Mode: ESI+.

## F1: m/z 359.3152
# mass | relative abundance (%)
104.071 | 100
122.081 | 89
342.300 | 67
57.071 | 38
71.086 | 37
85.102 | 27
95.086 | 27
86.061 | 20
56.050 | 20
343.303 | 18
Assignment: Ion formula C21H43O4+; adduct and structure open. This scan alone may not settle the call. Some main peaks are unassigned, so the spectrum may be mixed. Eluted at 1069 s.

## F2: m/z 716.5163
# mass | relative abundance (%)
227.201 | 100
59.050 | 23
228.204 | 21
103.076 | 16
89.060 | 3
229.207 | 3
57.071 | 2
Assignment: Tentatively CCCCCCCCCCCC(=O)OCCOCCOCCOCCOCCOCCOCCOCCOCCOCCOCCOC or a related isomer (C35H70O13, [M+NH4]+). Confidence 0.51. Eluted at 1066 s.
Candidates for C35H70O13 [M+NH4]+, with the chance of each: CCCCCCCCCCCC(=O)OCCOCCOCCOCCOCCOCCOCCOCCOCCOCCOCCOC (51%) | none of these (49%)
Fragment ions: m/z 59.050 C3H7O+ | m/z 103.076 C5H11O2+ | m/z 227.201 C14H27O2+

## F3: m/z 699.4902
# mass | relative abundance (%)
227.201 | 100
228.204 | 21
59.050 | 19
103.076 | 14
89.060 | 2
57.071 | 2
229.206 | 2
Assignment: Tentatively CCCCCCCCCCCC(=O)OCCOCCOCCOCCOCCOCCOCCOCCOCCOCCOCCOC or a related isomer (C35H70O13, [M+H]+). Confidence 0.67. Eluted at 1061 s.
Candidates for C35H70O13 [M+H]+, with the chance of each: CCCCCCCCCCCC(=O)OCCOCCOCCOCCOCCOCCOCCOCCOCCOCCOCCOC (67%) | none of these (33%)
Fragment ions: m/z 59.050 C3H7O+ | m/z 103.076 C5H11O2+ | m/z 227.201 C14H27O2+

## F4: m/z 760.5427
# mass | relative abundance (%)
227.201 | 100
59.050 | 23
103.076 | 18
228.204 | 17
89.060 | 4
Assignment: Tentatively CCCCCCCCCCCC(=O)OCCOCCOCCOCCOCCOCCOCCOCCOCCOCCOCCOCCOC or a related isomer (C37H74O14, [M+NH4]+). Class: Fatty Acyls. Confidence 0.59. Eluted at 1057 s.
Candidates for C37H74O14 [M+NH4]+, with the chance of each: CCCCCCCCCCCC(=O)OCCOCCOCCOCCOCCOCCOCCOCCOCCOCCOCCOCCOC (59%) | none of these (41%)
Fragment ions: m/z 59.050 C3H7O+ | m/z 103.076 C5H11O2+ | m/z 227.201 C14H27O2+

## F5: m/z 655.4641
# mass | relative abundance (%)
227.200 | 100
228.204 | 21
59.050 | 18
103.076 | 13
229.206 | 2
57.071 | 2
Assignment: Tentatively CCCCCCCCCCCC(=O)OCCOCCOCCOCCOCCOCCOCCOCCOCCOCCOC or a related isomer (C33H66O12, [M+H]+). Confidence 0.57. Eluted at 1067 s.
Candidates for C33H66O12 [M+H]+, with the chance of each: CCCCCCCCCCCC(=O)OCCOCCOCCOCCOCCOCCOCCOCCOCCOCCOC (57%) | none of these (43%)
Fragment ions: m/z 59.050 C3H7O+ | m/z 103.076 C5H11O2+ | m/z 227.200 C14H27O2+

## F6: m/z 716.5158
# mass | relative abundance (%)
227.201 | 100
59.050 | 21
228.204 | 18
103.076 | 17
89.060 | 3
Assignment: Tentatively CCCCCCCCCCCC(=O)OCCOCCOCCOCCOCCOCCOCCOCCOCCOCCOCCOC or a related isomer (C35H70O13, [M+NH4]+). Confidence 0.51. Eluted at 1057 s.
Candidates for C35H70O13 [M+NH4]+, with the chance of each: CCCCCCCCCCCC(=O)OCCOCCOCCOCCOCCOCCOCCOCCOCCOCCOCCOC (51%) | none of these (49%)
Fragment ions: m/z 59.050 C3H7O+ | m/z 103.076 C5H11O2+ | m/z 227.201 C14H27O2+

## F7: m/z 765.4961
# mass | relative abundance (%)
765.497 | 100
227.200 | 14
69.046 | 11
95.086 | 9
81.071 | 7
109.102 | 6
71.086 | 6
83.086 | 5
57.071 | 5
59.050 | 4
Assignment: Tentatively CCCCCCCCCCCC(=O)OCCOCCOCCOCCOCCOCCOCCOCCOCCOCCOCCOCCOC or a related isomer (C37H74O14, [M+Na]+). Another ion of the same compound would help confirm this. Confidence 0.59. Eluted at 1060 s.
Fragment ions: m/z 57.071 C4H9+ | m/z 59.050 C3H7O+ | m/z 71.086 C5H11+ | m/z 81.071 C6H9+ | m/z 83.086 C6H11+ | m/z 95.086 C7H11+ | m/z 109.102 C8H13+ | m/z 227.200 C14H27O2+ | m/z 765.497 precursor

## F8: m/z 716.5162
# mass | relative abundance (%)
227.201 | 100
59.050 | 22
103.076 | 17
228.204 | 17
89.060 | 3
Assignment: Tentatively CCCCCCCCCCCC(=O)OCCOCCOCCOCCOCCOCCOCCOCCOCCOCCOCCOC or a related isomer (C35H70O13, [M+NH4]+). Confidence 0.51. Eluted at 1064 s.
Candidates for C35H70O13 [M+NH4]+, with the chance of each: CCCCCCCCCCCC(=O)OCCOCCOCCOCCOCCOCCOCCOCCOCCOCCOCCOC (51%) | none of these (49%)
Fragment ions: m/z 59.050 C3H7O+ | m/z 103.076 C5H11O2+ | m/z 227.201 C14H27O2+

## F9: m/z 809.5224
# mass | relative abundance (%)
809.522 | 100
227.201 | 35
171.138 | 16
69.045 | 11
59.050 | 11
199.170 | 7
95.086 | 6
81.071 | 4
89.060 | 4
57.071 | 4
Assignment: C39H78NaO15+; most likely C39H78O15 as [M+Na]+. No structure assigned. Another ion of the same compound would help confirm this. Confidence 0.71. Eluted at 1055 s.
Fragment ions: m/z 57.071 C4H9+ | m/z 59.050 C3H7O+ | m/z 81.071 C6H9+ | m/z 89.060 C4H9O2+ | m/z 95.086 C7H11+ | m/z 171.138 C10H19O2+ | m/z 199.170 C12H23O2+ | m/z 227.201 C14H27O2+ | m/z 809.522 precursor

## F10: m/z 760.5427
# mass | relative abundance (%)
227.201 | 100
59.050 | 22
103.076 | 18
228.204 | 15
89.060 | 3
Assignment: Tentatively CCCCCCCCCCCC(=O)OCCOCCOCCOCCOCCOCCOCCOCCOCCOCCOCCOCCOC or a related isomer (C37H74O14, [M+NH4]+). Confidence 0.59. Eluted at 1057 s.
Candidates for C37H74O14 [M+NH4]+, with the chance of each: CCCCCCCCCCCC(=O)OCCOCCOCCOCCOCCOCCOCCOCCOCCOCCOCCOCCOC (59%) | none of these (41%)
Fragment ions: m/z 59.050 C3H7O+ | m/z 103.076 C5H11O2+ | m/z 227.201 C14H27O2+

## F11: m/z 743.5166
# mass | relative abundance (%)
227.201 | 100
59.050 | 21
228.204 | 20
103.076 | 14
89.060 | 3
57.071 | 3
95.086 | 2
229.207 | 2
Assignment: Tentatively CCCCCCCCCCCC(=O)OCCOCCOCCOCCOCCOCCOCCOCCOCCOCCOCCOCCOC or a related isomer (C37H74O14, [M+H]+). Confidence 0.61. Eluted at 1057 s.
Candidates for C37H74O14 [M+H]+, with the chance of each: CCCCCCCCCCCC(=O)OCCOCCOCCOCCOCCOCCOCCOCCOCCOCCOCCOCCOC (61%) | none of these (39%)
Fragment ions: m/z 59.050 C3H7O+ | m/z 103.076 C5H11O2+ | m/z 227.201 C14H27O2+

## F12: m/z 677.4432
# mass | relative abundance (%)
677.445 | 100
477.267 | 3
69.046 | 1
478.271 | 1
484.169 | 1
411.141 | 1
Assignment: Tentative composition C33H66NaO12+. Another ion of the same compound would help confirm this. Eluted at 1072 s.

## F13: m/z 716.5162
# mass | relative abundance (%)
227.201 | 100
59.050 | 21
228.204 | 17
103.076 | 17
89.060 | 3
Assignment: Tentatively CCCCCCCCCCCC(=O)OCCOCCOCCOCCOCCOCCOCCOCCOCCOCCOCCOC or a related isomer (C35H70O13, [M+NH4]+). Confidence 0.51. Eluted at 1064 s.
Candidates for C35H70O13 [M+NH4]+, with the chance of each: CCCCCCCCCCCC(=O)OCCOCCOCCOCCOCCOCCOCCOCCOCCOCCOCCOC (51%) | none of these (49%)
Fragment ions: m/z 59.050 C3H7O+ | m/z 103.076 C5H11O2+ | m/z 227.201 C14H27O2+

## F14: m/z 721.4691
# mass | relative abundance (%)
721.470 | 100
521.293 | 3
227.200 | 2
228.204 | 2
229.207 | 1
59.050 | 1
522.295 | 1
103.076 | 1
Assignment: Tentatively CCCCCCCCCCCC(=O)OCCOCCOCCOCCOCCOCCOCCOCCOCCOCCOCCOC or a related isomer (C35H70O13, [M+Na]+). Another ion of the same compound would help confirm this. Confidence 0.57. Eluted at 1064 s.
Fragment ions: m/z 59.050 C3H7O+ | m/z 103.076 C5H11O2+ | m/z 227.200 C14H27O2+ | m/z 521.293 C23H46NaO11+ | m/z 721.470 precursor

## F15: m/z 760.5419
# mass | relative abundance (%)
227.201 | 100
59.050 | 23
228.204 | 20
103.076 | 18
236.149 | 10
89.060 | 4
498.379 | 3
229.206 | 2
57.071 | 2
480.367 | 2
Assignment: Tentatively CCCCCCCCCCCC(=O)OCCOCCOCCOCCOCCOCCOCCOCCOCCOCCOCCOCCOC or a related isomer (C37H74O14, [M+NH4]+). Class: Fatty Acyls. Confidence 0.58. Eluted at 1060 s.
Candidates for C37H74O14 [M+NH4]+, with the chance of each: CCCCCCCCCCCC(=O)OCCOCCOCCOCCOCCOCCOCCOCCOCCOCCOCCOCCOC (58%) | none of these (42%)
Fragment ions: m/z 59.050 C3H7O+ | m/z 103.076 C5H11O2+ | m/z 227.201 C14H27O2+ | m/z 236.149 C10H22NO5+

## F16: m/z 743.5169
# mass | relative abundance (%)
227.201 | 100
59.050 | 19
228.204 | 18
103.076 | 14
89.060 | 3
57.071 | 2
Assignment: Tentatively CCCCCCCCCCCC(=O)OCCOCCOCCOCCOCCOCCOCCOCCOCCOCCOCCOCCOC or a related isomer (C37H74O14, [M+H]+). Confidence 0.61. Eluted at 1055 s.
Candidates for C37H74O14 [M+H]+, with the chance of each: CCCCCCCCCCCC(=O)OCCOCCOCCOCCOCCOCCOCCOCCOCCOCCOCCOCCOC (61%) | none of these (39%)
Fragment ions: m/z 59.050 C3H7O+ | m/z 103.076 C5H11O2+ | m/z 227.201 C14H27O2+

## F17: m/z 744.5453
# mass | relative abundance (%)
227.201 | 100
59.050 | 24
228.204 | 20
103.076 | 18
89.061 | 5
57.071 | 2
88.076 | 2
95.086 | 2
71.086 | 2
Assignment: Small ions: 103.076 C5H11O2+, 59.050 C3H7O+. Tentative formulas, best first: C44H74NO8+ 0.13. Eluted at 1064 s.

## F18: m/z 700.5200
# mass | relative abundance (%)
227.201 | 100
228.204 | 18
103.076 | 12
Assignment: Small ions: 103.076 C5H11O2+. Tentative formulas, best first: C35H74NO12+ 0.15. Eluted at 1065 s.

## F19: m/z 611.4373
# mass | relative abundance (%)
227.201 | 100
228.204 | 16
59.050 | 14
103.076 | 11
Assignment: [M+H]+ of C31H62O11; probably CCCCCCCCCCCC(=O)OCCOCCOCCOCCOCCOCCOCCOCCOCCOC or a near isomer. Confidence 0.71. Eluted at 1070 s.
Candidates for C31H62O11 [M+H]+, with the chance of each: CCCCCCCCCCCC(=O)OCCOCCOCCOCCOCCOCCOCCOCCOCCOC (71%) | none of these (29%)
Fragment ions: m/z 59.050 C3H7O+ | m/z 103.076 C5H11O2+ | m/z 227.201 C14H27O2+

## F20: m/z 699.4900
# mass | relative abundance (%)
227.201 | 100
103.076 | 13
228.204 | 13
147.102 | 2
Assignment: Tentative composition C35H71O13+. Confidence 0.71. Eluted at 1067 s.
Candidates for C35H70O13 [M+H]+, with the chance of each: CCCCCCCCCCCC(=O)OCCOCCOCCOCCOCCOCCOCCOCCOCCOCCOCCOC (14%) | none of these (86%)
Fragment ions: m/z 103.076 C5H11O2+ | m/z 227.201 C14H27O2+

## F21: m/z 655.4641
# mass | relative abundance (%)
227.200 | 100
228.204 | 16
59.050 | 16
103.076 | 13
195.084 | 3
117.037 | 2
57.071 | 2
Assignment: Tentatively CCCCCCCCCCCC(=O)OCCOCCOCCOCCOCCOCCOCCOCCOCCOCCOC or a related isomer (C33H66O12, [M+H]+). Confidence 0.57. Eluted at 1065 s.
Candidates for C33H66O12 [M+H]+, with the chance of each: CCCCCCCCCCCC(=O)OCCOCCOCCOCCOCCOCCOCCOCCOCCOCCOC (57%) | none of these (43%)
Fragment ions: m/z 59.050 C3H7O+ | m/z 103.076 C5H11O2+ | m/z 227.200 C14H27O2+

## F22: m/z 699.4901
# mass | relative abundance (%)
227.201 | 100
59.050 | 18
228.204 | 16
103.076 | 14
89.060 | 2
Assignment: Tentatively CCCCCCCCCCCC(=O)OCCOCCOCCOCCOCCOCCOCCOCCOCCOCCOCCOC or a related isomer (C35H70O13, [M+H]+). Confidence 0.68. Eluted at 1059 s.
Candidates for C35H70O13 [M+H]+, with the chance of each: CCCCCCCCCCCC(=O)OCCOCCOCCOCCOCCOCCOCCOCCOCCOCCOCCOC (68%) | none of these (32%)
Fragment ions: m/z 59.050 C3H7O+ | m/z 103.076 C5H11O2+ | m/z 227.201 C14H27O2+

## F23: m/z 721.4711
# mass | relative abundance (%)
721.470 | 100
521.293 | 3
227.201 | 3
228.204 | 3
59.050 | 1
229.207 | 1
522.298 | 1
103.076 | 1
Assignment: Tentatively CCCCCCCCCCCC(=O)OCCOCCOCCOCCOCCOCCOCCOCCOCCOCCOCCOC or a related isomer (C35H70O13, [M+Na]+). Another ion of the same compound would help confirm this. Confidence 0.58. Eluted at 1057 s.
Fragment ions: m/z 59.050 C3H7O+ | m/z 103.076 C5H11O2+ | m/z 227.201 C14H27O2+ | m/z 521.293 C23H46NaO11+ | m/z 721.470 precursor

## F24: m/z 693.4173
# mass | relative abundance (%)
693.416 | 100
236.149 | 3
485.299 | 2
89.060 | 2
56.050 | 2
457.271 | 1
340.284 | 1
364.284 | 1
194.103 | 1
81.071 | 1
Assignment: Small ions: 89.060 C4H9O2+, 81.071 C6H9+, 56.050 C3H6N+. Eluted at 1067 s.

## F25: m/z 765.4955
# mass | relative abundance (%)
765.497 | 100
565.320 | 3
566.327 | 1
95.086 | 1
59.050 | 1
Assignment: Tentatively CCCCCCCCCCCC(=O)OCCOCCOCCOCCOCCOCCOCCOCCOCCOCCOCCOCCOC or a related isomer (C37H74O14, [M+Na]+). Another ion of the same compound would help confirm this. Confidence 0.56. Eluted at 1058 s.
Fragment ions: m/z 59.050 C3H7O+ | m/z 95.086 C7H11+ | m/z 565.320 C25H50NaO12+ | m/z 765.497 precursor

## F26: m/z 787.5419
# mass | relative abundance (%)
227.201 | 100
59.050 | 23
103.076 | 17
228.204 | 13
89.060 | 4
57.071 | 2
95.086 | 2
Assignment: Tentative composition C39H79O15+. Confidence 0.77. Eluted at 1054 s.
Fragment ions: m/z 59.050 C3H7O+ | m/z 89.060 C4H9O2+ | m/z 103.076 C5H11O2+ | m/z 227.201 C14H27O2+

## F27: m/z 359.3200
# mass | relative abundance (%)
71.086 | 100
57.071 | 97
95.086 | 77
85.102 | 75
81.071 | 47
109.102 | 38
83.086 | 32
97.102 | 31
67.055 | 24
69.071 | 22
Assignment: Small ions: 109.102 C8H13+, 97.102 C7H13+, 95.086 C7H11+, 85.102 C6H13+, 83.086 C6H11+, 81.071 C6H9+, 71.086 C5H11+, 69.071 C5H9+, 67.055 C5H7+, 57.071 C4H9+. Eluted at 1059 s.

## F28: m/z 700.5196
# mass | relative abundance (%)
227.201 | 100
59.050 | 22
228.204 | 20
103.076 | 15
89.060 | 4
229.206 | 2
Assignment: Small ions: 103.076 C5H11O2+, 59.050 C3H7O+. Eluted at 1069 s.

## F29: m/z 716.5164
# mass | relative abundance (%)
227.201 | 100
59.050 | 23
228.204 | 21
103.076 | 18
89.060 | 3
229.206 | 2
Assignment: Tentatively CCCCCCCCCCCC(=O)OCCOCCOCCOCCOCCOCCOCCOCCOCCOCCOCCOC or a related isomer (C35H70O13, [M+NH4]+). Confidence 0.51. Eluted at 1059 s.
Candidates for C35H70O13 [M+NH4]+, with the chance of each: CCCCCCCCCCCC(=O)OCCOCCOCCOCCOCCOCCOCCOCCOCCOCCOCCOC (51%) | none of these (49%)
Fragment ions: m/z 59.050 C3H7O+ | m/z 103.076 C5H11O2+ | m/z 227.201 C14H27O2+

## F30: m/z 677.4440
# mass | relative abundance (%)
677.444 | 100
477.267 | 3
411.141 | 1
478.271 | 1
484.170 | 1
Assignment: Tentatively CCCCCCCCCCCC(=O)OCCOCCOCCOCCOCCOCCOCCOCCOCCOCCOC or a related isomer (C33H66O12, [M+Na]+). Another ion of the same compound would help confirm this. Confidence 0.52. Eluted at 1064 s.
Fragment ions: m/z 477.267 C21H42NaO10+ | m/z 677.444 precursor

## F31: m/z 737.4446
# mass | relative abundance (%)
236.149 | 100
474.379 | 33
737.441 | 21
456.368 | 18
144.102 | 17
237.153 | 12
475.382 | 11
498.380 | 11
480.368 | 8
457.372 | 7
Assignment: Tentative composition C35H70KO13+. Another ion of the same compound would help confirm this. Some main peaks are unassigned, so the spectrum may be mixed. Eluted at 1059 s.

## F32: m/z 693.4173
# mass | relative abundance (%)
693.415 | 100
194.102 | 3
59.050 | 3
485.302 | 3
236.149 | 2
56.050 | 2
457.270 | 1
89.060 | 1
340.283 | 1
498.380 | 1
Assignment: Small ions: 89.060 C4H9O2+, 59.050 C3H7O+, 56.050 C3H6N+. Eluted at 1066 s.

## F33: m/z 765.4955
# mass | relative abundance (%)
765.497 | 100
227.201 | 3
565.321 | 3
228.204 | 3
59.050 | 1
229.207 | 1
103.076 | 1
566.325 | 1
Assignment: Tentatively CCCCCCCCCCCC(=O)OCCOCCOCCOCCOCCOCCOCCOCCOCCOCCOCCOCCOC or a related isomer (C37H74O14, [M+Na]+). Another ion of the same compound would help confirm this. Confidence 0.58. Eluted at 1058 s.
Fragment ions: m/z 59.050 C3H7O+ | m/z 103.076 C5H11O2+ | m/z 227.201 C14H27O2+ | m/z 565.321 C25H50NaO12+ | m/z 765.497 precursor

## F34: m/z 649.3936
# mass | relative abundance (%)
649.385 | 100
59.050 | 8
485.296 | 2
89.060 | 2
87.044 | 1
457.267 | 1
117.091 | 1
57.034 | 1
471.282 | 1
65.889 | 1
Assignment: Small ions: 89.060 C4H9O2+, 87.044 C4H7O2+, 59.050 C3H7O+, 57.034 C3H5O+. Eluted at 1071 s.

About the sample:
Sample origin: Theonella swinhoei
Acquired on: Q Exactive
Run details: strain: yellow chemotype
Data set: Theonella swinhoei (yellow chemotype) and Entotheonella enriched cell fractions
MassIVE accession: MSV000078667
